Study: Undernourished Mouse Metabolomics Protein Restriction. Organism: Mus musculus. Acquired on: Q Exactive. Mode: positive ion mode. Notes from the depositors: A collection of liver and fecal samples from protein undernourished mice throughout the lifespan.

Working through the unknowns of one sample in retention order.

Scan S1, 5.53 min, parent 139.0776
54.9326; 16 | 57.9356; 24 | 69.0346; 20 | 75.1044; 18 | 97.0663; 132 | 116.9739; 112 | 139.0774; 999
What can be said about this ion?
Precursor loses C2H2O to 97.0663. By mass alone: 69.0346 C4H5O+. No confident formula. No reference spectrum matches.

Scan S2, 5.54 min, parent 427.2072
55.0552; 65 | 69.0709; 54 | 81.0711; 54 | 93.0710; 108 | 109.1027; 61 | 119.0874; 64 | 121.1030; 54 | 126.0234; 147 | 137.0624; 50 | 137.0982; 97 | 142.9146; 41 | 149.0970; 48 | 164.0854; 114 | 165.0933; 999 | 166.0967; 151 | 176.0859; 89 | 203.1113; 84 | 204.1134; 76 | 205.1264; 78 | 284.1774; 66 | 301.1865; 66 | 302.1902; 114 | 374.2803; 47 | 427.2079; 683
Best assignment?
By mass alone: 93.0710 C7H9+, 81.0711 C6H9+, 69.0709 C5H9+, 55.0552 C4H7+. No confident formula. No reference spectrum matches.

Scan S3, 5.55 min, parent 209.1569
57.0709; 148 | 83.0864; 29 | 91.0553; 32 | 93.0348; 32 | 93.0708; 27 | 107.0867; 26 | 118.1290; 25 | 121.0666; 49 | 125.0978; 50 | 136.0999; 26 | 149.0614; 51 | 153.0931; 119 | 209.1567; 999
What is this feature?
Precursor loses C4H8 to 153.0931. No confident formula. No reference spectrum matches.

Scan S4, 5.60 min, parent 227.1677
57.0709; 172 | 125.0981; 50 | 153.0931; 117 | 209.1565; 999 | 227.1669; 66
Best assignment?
Precursor loses H2O to 209.1565. No confident formula. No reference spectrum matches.

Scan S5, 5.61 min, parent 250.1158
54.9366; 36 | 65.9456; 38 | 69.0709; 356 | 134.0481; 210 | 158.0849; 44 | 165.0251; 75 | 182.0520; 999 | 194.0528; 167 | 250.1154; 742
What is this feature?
Precursor loses C4H8 to 194.0528, C5H8 to 182.0520. By mass alone: 69.0709 C5H9+. No confident formula. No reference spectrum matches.

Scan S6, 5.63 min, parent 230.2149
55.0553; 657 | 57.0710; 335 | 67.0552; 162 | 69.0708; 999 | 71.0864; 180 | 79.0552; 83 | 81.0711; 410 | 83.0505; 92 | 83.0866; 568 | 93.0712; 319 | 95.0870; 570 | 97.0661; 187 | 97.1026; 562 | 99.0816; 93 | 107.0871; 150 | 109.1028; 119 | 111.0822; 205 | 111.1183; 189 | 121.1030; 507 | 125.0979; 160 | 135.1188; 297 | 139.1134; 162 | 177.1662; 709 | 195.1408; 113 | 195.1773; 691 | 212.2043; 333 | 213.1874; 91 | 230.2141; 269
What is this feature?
Precursor loses H2O to 212.2043, H2O + NH3 to 195.1773. No confident formula. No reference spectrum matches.

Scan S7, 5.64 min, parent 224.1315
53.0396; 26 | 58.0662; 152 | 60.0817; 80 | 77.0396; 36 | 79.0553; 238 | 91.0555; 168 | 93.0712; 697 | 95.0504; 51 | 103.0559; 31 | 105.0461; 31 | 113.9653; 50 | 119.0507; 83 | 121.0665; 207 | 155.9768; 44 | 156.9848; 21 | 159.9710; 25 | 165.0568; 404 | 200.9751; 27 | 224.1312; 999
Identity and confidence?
Precursor loses C3H9N to 165.0568. By mass alone: 60.0817 C3H10N+, 58.0662 C3H8N+. No confident formula. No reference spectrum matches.

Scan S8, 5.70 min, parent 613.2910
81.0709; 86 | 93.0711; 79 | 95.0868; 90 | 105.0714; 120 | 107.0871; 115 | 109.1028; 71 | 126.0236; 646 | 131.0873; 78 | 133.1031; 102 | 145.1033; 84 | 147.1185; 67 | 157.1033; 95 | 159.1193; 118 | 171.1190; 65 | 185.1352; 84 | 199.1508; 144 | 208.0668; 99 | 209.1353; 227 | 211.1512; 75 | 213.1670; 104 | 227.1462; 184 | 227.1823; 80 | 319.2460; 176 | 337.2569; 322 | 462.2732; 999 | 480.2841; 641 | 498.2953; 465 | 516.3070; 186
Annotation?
By mass alone: 95.0868 C7H11+, 93.0711 C7H9+, 81.0709 C6H9+. No confident formula. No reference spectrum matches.

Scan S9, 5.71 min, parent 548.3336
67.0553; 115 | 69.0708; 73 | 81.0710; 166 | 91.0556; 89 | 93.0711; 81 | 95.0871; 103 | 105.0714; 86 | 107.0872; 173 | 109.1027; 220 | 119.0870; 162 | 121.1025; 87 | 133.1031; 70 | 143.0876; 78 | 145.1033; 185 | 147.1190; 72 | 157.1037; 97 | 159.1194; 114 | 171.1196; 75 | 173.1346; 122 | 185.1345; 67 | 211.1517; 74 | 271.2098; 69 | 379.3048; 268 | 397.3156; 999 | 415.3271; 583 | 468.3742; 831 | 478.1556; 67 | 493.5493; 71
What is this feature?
Precursor loses SO3 to 468.3742. By mass alone: 93.0711 C7H9+, 81.0710 C6H9+, 69.0708 C5H9+, 67.0553 C5H7+. No confident formula. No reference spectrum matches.

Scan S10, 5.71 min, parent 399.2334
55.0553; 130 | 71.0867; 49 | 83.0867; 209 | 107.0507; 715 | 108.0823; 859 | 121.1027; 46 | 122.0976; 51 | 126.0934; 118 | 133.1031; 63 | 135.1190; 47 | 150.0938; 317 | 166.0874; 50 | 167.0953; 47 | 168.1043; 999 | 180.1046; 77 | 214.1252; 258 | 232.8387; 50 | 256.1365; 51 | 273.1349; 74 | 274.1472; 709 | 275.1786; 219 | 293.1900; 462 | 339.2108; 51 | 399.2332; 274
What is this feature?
By mass alone: 122.0976 C8H12N+, 83.0867 C6H11+, 55.0553 C4H7+. No confident formula. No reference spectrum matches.

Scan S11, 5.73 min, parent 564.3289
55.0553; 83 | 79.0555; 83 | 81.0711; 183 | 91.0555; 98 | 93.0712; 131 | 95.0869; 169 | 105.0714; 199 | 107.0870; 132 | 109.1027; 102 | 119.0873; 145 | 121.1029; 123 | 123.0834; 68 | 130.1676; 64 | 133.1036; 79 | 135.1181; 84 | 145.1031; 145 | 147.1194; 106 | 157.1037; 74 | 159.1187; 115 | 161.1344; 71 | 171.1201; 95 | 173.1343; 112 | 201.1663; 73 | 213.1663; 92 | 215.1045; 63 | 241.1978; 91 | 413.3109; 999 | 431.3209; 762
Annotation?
By mass alone: 135.1181 C10H15+, 81.0711 C6H9+, 79.0555 C6H7+, 55.0553 C4H7+. No confident formula. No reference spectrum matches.

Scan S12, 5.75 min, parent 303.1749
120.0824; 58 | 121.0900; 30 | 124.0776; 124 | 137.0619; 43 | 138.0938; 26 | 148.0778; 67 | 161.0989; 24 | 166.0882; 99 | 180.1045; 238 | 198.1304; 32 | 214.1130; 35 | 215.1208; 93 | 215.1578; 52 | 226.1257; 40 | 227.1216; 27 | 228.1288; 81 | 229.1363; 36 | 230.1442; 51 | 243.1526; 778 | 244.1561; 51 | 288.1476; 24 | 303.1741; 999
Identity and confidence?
Precursor loses C2H4O2 to 243.1526. Ranked ion formulas (unconfirmed): C14H27N2O3S+ (score 0.12, explains 64%). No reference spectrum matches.

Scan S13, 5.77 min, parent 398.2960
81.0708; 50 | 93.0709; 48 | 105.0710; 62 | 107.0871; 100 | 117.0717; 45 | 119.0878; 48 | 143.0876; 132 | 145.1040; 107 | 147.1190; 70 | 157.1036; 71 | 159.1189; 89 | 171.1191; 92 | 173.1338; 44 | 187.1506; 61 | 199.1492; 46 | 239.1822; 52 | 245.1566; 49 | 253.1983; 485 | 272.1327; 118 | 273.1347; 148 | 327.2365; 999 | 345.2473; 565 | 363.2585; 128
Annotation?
Precursor loses H2O + NH3 to 363.2585. By mass alone: 105.0710 C8H9+, 81.0708 C6H9+. No confident formula. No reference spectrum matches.

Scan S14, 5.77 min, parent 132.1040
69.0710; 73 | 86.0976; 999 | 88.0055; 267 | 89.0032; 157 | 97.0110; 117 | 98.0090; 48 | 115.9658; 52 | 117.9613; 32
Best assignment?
Precursor loses CH2O2 to 86.0976. By mass alone: 86.0976 C5H12N+, 69.0710 C5H9+. No confident formula. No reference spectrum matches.

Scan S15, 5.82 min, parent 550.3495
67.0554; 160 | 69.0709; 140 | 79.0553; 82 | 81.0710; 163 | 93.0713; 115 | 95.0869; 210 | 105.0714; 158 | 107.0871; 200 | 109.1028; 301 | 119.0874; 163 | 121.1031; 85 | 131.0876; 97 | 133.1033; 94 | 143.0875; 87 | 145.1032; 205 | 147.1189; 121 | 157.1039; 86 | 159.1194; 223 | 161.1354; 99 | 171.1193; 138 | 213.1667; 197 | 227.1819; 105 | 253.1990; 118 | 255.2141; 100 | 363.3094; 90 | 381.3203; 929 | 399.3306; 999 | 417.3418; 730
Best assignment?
By mass alone: 81.0710 C6H9+, 79.0553 C6H7+, 69.0709 C5H9+, 67.0554 C5H7+. No confident formula. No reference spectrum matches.

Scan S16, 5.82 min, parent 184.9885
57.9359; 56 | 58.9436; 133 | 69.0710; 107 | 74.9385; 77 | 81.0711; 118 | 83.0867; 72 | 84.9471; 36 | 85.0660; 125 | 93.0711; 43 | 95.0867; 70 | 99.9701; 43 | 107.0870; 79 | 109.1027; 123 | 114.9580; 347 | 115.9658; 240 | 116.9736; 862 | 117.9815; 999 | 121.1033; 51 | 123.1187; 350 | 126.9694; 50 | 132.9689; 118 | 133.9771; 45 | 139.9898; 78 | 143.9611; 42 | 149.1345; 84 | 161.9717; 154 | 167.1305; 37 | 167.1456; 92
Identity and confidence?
Likely inorganic or metal-containing ion. A better scan would help confirm this. Confidence 0.78.

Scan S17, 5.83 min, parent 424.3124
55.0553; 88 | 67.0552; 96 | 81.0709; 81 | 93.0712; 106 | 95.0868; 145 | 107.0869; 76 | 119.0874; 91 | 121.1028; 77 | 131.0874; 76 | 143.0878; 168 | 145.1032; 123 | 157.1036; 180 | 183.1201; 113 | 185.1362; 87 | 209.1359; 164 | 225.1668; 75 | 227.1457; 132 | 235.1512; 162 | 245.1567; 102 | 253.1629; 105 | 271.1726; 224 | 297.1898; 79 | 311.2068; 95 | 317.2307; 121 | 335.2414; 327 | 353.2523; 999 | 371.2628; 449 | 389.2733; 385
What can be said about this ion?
Precursor loses H2O + NH3 to 389.2733. By mass alone: 95.0868 C7H11+, 81.0709 C6H9+, 67.0552 C5H7+, 55.0553 C4H7+. No confident formula. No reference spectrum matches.

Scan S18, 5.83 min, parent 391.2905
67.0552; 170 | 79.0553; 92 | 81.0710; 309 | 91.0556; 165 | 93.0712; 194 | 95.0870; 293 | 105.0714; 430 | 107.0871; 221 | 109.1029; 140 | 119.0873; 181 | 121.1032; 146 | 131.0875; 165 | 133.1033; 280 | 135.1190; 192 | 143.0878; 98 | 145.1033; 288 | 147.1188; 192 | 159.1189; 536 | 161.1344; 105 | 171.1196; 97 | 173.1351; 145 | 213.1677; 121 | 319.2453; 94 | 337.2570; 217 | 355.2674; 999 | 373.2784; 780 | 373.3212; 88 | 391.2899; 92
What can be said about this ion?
Precursor loses H2O to 373.2784, 2 H2O to 355.2674, 3 H2O to 337.2570. By mass alone: 81.0710 C6H9+, 79.0553 C6H7+, 67.0552 C5H7+. No confident formula. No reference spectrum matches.

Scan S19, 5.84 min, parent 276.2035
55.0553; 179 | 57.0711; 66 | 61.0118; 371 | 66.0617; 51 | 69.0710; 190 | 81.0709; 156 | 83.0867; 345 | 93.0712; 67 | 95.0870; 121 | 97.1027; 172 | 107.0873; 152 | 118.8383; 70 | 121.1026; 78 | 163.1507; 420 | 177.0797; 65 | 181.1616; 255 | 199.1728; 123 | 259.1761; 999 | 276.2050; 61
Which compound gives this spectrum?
Precursor loses NH3 to 259.1761. By mass alone: 69.0710 C5H9+, 55.0553 C4H7+. No confident formula. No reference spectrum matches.
